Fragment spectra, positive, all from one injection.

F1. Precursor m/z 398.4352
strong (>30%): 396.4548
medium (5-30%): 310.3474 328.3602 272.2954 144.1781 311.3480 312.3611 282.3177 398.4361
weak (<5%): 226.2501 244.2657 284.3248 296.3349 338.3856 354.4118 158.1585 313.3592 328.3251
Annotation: Tentative composition C26H56NO+. Retention time: 571 s.

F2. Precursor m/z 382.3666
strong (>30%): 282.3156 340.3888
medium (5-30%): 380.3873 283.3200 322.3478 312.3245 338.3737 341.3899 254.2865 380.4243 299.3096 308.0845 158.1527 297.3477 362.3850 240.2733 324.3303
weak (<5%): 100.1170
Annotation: Likely formula C24H47NO2 ([M+H]+, ion C24H48NO2+). (p = 0.79). Retention time: 572 s.
Peak formulas, by exact mass: 254.2865 C17H36N+ (loss of C7H12O2); 282.3156 C19H40N+ (loss of C5H8O2); 322.3478 C22H44N+ (loss of C2H4O2); 324.3303 C21H42NO+ (loss of C3H6O)

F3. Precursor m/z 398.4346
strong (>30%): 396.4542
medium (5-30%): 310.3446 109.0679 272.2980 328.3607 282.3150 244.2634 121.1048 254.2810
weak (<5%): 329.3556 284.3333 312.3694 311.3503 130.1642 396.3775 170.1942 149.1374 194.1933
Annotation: Tentative composition C26H56NO+. A better scan would help confirm this. Much of the strong signal is not assigned to this ion. Retention time: 572 s.

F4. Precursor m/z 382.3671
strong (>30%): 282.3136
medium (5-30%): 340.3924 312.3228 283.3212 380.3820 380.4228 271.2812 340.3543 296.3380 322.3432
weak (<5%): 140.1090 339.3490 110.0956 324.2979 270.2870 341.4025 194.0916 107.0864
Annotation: Ion formula C24H48NO2+; adduct and structure open. A better scan would help confirm this. Retention time: 574 s.

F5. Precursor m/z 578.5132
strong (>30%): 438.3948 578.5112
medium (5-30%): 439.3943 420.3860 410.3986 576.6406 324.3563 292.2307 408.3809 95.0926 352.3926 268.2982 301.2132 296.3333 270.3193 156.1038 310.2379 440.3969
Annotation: Ranked ion formulas (unconfirmed): C36H68NO4+ (score 0.53, explains 43%). Assuming C36H68NO4+: fragment formulas: 438.3948 C27H52NO3+, 420.3860 C27H50NO2+, 410.3986 C26H52NO2+, 310.2379 C18H32NO3+, 296.3333 C20H42N+, 292.2307 C18H30NO2+, 156.1038 C8H14NO2+. Retention time: 576 s.

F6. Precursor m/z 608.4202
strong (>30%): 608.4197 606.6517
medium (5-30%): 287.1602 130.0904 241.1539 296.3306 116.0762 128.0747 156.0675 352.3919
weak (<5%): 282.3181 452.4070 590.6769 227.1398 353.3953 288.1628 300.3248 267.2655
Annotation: Tentative composition C36H60NNaO3P+. This ion alone may not settle the call. Retention time: 582 s.

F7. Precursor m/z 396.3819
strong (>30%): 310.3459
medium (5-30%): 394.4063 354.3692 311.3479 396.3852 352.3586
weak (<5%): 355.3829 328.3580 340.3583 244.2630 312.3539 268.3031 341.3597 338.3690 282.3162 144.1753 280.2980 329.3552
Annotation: Tentative composition C25H50NO2+. A better scan would help confirm this. Retention time: 583 s.

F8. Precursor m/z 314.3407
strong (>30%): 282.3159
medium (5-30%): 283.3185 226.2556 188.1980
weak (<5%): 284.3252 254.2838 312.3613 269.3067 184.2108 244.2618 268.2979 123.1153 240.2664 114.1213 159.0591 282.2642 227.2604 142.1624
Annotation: Ranked ion formulas (unconfirmed): C20H44NO+ (score 0.36, explains 36%). Mass differences fit CH4O to 282.3159. Retention time: 584 s.

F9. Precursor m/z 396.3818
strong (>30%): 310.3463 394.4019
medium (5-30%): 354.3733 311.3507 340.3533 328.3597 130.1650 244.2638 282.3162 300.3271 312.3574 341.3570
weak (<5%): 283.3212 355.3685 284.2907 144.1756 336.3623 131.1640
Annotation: Tentative composition C25H50NO2+. A better scan would help confirm this. (p = 0.82). Retention time: 585 s.
Peak formulas, by exact mass: 244.2638 C15H34NO+ (loss of C10H16O); 282.3162 C19H40N+ (loss of C6H10O2); 300.3271 C19H42NO+ (loss of C6H8O); 310.3463 C21H44N+ (loss of C4H6O2); 328.3597 C21H46NO+ (loss of C4H4O); 354.3733 C23H48NO+ (loss of C2H2O)

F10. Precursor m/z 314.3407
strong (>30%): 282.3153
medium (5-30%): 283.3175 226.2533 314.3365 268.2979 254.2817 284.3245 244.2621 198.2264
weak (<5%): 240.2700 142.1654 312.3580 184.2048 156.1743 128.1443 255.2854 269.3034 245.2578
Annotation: Ranked ion formulas (unconfirmed): C20H44NO+ (score 0.50, explains 41%). Top candidate: [M+H]+ of C20H43NO. Assuming C20H44NO+: peaks explained: 282.3153 C19H40N+, 240.2700 C16H34N+, 226.2533 C15H32N+. Mass differences fit CH4O to 282.3153. Retention time: 586 s.

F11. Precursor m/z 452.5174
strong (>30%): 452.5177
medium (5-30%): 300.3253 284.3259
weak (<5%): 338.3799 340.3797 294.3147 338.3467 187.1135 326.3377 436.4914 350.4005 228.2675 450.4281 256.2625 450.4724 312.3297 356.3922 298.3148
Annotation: Tentative composition C31H66N+. A better scan would help confirm this. Retention time: 590 s.

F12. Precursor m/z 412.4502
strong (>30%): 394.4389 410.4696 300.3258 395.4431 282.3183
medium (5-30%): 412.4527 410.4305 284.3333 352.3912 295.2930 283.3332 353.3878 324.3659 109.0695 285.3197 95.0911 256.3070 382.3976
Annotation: Ion formula C27H58NO+; adduct and structure open. Retention time: 593 s.

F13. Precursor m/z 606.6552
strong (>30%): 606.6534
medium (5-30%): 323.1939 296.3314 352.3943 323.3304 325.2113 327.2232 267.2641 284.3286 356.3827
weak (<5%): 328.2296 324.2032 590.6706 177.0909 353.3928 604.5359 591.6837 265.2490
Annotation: Likely siloxane background ion. A better scan would help confirm this. (p = 0.92). Retention time: 595 s.

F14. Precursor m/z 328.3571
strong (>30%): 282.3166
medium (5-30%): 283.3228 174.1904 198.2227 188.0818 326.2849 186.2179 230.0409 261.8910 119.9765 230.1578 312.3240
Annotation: Ranked ion formulas (unconfirmed): C21H46NO+ (score 0.58, explains 42%). Top candidate: [M+H]+ of C21H45NO. Assuming C21H46NO+: main product ions: 282.3166 C19H40N+, 198.2227 C13H28N+. Mass differences fit C2H6O to 282.3166. Retention time: 601 s.

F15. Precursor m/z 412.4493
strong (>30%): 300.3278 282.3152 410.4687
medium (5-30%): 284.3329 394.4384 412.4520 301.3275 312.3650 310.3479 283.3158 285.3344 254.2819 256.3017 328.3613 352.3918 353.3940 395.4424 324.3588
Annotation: Tentative composition C27H58NO+. (p = 0.74). Retention time: 602 s.
Peak formulas, by exact mass: 256.3017 C17H38N+ (loss of C10H20O); 282.3152 C19H40N+ (loss of C8H18O); 284.3329 C19H42N+ (loss of C8H16O); 300.3278 C19H42NO+ (loss of C8H16); 310.3479 C21H44N+ (loss of C6H14O); 312.3650 C21H46N+ (loss of C6H12O); 328.3613 C21H46NO+ (loss of C6H12); 412.4520 C27H58NO+ (precursor)

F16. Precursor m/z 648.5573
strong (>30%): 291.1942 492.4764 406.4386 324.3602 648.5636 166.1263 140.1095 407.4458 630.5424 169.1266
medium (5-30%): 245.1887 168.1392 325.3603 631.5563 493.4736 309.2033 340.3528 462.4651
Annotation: Ion formula C40H74NO5+; adduct and structure open. A better scan would help confirm this. Retention time: 605 s.

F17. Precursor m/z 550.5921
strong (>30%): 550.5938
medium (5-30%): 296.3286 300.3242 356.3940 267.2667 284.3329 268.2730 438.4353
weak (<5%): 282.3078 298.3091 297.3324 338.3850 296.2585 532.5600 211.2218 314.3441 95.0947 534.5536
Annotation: Tentative composition C37H76NO+. A better scan would help confirm this. Retention time: 607 s.

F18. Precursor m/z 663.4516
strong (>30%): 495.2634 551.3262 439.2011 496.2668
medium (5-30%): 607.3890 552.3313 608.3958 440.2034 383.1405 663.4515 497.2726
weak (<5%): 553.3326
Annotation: Tentative composition C42H64O4P+. This ion alone may not settle the call. Retention time: 611 s.

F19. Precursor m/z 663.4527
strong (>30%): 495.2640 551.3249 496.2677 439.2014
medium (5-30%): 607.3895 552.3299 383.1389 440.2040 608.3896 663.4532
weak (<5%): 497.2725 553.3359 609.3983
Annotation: Tentative composition C42H64O4P+. This ion alone may not settle the call. Retention time: 612 s.

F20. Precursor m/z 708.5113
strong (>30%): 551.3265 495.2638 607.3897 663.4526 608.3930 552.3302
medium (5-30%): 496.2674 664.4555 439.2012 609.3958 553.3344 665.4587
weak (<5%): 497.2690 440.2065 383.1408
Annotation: Ranked ion formulas (unconfirmed): C37H75NO9P+ (score 0.11, explains 87%). Retention time: 615 s.

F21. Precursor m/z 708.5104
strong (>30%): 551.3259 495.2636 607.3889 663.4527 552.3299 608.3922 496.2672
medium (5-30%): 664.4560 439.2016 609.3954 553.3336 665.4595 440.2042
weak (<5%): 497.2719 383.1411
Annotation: Ranked ion formulas (unconfirmed): C37H75NO9P+ (score 0.11, explains 86%). Retention time: 616 s.

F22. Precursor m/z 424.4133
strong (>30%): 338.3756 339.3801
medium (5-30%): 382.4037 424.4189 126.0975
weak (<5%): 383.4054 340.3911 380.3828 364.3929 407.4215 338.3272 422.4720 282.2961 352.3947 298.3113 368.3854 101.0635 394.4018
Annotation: Tentative composition C27H54NO2+. A better scan would help confirm this. Retention time: 619 s.

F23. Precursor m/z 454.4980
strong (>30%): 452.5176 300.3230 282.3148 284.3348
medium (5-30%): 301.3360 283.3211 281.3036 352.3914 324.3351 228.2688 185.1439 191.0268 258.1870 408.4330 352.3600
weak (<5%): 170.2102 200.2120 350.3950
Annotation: Ion formula C30H64NO+; adduct and structure open. A better scan would help confirm this. Retention time: 622 s.

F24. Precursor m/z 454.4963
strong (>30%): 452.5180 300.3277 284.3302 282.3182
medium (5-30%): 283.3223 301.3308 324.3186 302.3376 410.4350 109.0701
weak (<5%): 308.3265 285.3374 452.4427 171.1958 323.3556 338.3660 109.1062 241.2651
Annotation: Tentative composition C30H64NO+. A better scan would help confirm this. Retention time: 623 s.

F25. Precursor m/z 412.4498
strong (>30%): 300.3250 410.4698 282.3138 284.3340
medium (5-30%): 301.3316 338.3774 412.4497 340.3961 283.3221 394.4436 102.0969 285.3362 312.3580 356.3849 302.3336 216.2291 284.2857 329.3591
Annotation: Tentative composition C27H58NO+. A better scan would help confirm this. Retention time: 627 s.

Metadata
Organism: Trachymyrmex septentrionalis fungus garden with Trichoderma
MS platform: impact
Preparation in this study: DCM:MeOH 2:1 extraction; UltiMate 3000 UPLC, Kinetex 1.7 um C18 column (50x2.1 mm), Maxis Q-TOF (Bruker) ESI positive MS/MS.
Sample: treatment: Trichoderma sp. JKS1884; extract: dichloromethane-methanol 2:1; material: fungus garden
Study: Trachymyrmex septentrionalis fungus garden colonized with Trichoderma sp JKS1879 JKS1921 and JKS1884
Keywords: Fungus garden, Trichoderma
